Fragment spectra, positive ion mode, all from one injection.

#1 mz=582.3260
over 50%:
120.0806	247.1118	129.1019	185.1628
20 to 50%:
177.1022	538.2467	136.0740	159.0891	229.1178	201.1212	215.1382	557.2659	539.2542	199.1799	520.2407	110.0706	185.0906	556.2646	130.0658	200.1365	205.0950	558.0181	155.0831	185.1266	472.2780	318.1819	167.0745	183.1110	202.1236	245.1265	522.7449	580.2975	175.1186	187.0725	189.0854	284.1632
By mass alone: 130.0658 C9H8N+, 110.0706 C5H8N3+. Commonly read as 130.0658 (indole methylene), 110.0706 (histidine immonium), though other structures fit. No formula scored well. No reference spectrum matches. Eluted at 327 s.

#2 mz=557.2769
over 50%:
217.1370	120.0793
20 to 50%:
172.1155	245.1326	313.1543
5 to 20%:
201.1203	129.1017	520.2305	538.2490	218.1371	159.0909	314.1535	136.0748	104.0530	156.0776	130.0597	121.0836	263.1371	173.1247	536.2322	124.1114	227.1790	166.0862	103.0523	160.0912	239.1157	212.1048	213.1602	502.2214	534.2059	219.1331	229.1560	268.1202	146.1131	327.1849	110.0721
By mass alone: 159.0909 C10H11N2+, 124.1114 C8H14N+. No formula scored well. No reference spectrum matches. Eluted at 328 s.

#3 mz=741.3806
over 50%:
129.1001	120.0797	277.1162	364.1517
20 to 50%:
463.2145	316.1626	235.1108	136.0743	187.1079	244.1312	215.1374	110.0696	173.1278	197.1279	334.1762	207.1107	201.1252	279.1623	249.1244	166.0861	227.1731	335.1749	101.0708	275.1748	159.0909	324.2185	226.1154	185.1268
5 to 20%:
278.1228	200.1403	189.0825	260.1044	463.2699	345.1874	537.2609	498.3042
By mass alone: 159.0909 C10H11N2+, 101.0708 C4H9N2O+. Commonly read as 159.0909 (tryptophan immonium), though other structures fit. No formula scored well. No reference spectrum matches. Eluted at 329 s.

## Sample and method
Species: Mus musculus
Acquired on: maXis
Preparation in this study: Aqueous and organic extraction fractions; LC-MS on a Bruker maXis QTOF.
Run details: extract: aqueous
Dataset: Mouse dataset
Keywords: Mouse
